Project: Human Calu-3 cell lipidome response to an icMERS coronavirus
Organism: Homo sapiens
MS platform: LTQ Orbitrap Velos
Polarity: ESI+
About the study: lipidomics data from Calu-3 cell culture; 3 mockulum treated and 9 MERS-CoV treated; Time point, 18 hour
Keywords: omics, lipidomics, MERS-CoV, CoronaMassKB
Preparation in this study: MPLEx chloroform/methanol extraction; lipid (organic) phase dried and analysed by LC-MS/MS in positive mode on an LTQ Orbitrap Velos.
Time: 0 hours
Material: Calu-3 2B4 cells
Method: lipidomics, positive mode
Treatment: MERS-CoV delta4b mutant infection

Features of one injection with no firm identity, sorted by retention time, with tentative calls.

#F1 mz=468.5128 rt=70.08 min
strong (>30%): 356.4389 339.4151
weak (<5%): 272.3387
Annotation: Composition C31H66NO+; not identified further. This scan alone may not settle the call.

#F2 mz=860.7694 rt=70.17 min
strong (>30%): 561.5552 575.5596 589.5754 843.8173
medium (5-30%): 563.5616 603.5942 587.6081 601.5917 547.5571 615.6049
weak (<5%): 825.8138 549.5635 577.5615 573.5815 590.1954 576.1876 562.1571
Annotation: Best ion formula, uncertain: C54H102NO6+.

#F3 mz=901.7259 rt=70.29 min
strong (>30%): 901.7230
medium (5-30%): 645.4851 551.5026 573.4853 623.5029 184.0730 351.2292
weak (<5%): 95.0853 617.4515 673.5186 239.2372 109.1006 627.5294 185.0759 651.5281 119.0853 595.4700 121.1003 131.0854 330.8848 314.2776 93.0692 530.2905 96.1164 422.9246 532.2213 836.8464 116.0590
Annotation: By mass alone: 109.1006 C8H13+, 95.0853 C7H11+.

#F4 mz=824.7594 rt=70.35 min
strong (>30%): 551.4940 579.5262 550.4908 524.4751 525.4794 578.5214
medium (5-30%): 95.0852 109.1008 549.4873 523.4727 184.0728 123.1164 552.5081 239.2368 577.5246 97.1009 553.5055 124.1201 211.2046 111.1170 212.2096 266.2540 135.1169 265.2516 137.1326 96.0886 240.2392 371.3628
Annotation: Best ion formula, uncertain: C51H100NO6+. What was isolated is the M+2 isotope of that ion.

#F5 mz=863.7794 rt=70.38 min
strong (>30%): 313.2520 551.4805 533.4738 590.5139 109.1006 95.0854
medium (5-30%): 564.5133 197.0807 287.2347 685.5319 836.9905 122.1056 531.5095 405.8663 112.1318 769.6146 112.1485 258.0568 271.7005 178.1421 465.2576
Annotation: Best ion formula, uncertain: C53H103N2O6+. Another ion of the same compound would help confirm this. Estimated probability 0.64.

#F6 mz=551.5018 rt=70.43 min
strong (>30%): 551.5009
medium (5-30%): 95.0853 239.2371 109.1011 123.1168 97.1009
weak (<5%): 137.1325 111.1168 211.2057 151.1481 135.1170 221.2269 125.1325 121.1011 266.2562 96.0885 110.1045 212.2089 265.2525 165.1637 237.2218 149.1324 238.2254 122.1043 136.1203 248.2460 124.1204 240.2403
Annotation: Best ion formula, uncertain: C35H67O4+. This scan alone may not settle the call. Estimated probability 0.81.

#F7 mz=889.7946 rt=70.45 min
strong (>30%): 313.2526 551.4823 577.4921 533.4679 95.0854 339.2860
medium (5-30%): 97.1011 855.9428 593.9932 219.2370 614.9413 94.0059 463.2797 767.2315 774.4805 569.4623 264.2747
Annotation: Best ion formula, uncertain: C55H105N2O6+. Another ion of the same compound would help confirm this.

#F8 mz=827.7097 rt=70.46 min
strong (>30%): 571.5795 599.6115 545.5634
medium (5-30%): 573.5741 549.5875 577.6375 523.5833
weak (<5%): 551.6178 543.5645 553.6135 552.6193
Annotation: Likely formula C51H96O6 ([M+Na]+, ion C51H96NaO6+). Class: Glycerolipids. This scan alone may not settle the call. Estimated probability 0.92.

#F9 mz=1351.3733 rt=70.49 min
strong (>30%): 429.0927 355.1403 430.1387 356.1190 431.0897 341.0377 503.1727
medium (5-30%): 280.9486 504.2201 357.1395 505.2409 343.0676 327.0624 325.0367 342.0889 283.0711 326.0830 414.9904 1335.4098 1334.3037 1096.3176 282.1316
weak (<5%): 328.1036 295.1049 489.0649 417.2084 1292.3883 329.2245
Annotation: Likely siloxane background ion. This scan alone may not settle the call. Estimated probability 0.93.

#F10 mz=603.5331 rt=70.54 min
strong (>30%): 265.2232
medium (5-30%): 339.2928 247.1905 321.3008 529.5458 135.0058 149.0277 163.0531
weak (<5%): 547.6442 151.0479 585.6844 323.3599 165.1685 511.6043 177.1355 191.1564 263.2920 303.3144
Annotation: Best ion formula, uncertain: C39H71O4+. Much of the strong signal is not assigned to this ion.

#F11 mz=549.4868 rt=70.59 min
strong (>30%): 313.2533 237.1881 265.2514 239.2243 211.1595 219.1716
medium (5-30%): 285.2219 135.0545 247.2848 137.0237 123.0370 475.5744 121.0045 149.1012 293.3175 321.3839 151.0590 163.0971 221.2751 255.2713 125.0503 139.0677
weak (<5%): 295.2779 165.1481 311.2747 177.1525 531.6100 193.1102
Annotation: Composition C35H65O4+; not identified further. This scan alone may not settle the call.

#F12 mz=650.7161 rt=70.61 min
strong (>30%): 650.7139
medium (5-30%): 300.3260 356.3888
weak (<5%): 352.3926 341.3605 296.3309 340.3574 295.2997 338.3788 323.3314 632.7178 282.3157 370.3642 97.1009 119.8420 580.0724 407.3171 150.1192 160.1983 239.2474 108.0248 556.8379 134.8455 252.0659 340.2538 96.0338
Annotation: By mass alone: 97.1009 C7H13+. Formula candidates: C44H92NO+, score 0.56.

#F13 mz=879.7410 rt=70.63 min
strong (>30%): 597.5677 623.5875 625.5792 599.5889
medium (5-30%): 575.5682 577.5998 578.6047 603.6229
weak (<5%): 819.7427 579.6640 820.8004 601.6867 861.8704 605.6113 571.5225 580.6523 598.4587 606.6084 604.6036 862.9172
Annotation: Composition C55H100NaO6+; not identified further. This scan alone may not settle the call.

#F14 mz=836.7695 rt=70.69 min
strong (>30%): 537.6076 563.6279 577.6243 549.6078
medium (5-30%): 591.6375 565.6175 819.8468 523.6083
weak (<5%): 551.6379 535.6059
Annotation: Best ion formula, uncertain: C52H102NO6+. This scan alone may not settle the call.

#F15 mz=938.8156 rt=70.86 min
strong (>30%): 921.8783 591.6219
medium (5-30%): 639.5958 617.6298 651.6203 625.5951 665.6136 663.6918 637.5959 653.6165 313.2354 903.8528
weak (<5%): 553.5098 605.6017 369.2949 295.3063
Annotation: Best ion formula, uncertain: C60H108NO6+.

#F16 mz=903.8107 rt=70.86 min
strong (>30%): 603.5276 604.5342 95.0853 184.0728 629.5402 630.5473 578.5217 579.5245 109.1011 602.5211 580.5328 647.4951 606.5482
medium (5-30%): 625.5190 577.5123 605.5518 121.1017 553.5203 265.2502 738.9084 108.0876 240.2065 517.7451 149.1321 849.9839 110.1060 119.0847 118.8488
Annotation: By mass alone: 149.1321 C11H17+, 121.1017 C9H13+, 109.1011 C8H13+, 95.0853 C7H11+.

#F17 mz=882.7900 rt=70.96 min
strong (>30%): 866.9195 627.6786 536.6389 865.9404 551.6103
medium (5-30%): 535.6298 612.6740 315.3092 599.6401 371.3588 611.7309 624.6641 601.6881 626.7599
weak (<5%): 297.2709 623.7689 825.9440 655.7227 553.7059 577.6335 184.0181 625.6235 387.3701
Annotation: Best ion formula, uncertain: C57H104NO5+. This scan alone may not settle the call.

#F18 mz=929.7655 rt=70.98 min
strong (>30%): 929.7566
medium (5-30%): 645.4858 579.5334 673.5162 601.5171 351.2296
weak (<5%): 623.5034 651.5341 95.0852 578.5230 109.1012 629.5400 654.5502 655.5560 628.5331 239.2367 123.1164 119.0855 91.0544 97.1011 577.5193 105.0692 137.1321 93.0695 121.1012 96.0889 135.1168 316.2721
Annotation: By mass alone: 123.1164 C9H15+, 119.0855 C9H11+, 109.1012 C8H13+, 105.0692 C8H9+, 97.1011 C7H13+, 95.0852 C7H11+, 91.0544 C7H7+.

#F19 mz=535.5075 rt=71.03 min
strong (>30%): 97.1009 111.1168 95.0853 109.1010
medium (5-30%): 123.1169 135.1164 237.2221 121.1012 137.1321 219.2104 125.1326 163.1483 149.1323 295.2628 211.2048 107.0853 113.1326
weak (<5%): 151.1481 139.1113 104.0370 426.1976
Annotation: Best ion formula, uncertain: C35H67O3+. Estimated probability 0.58.
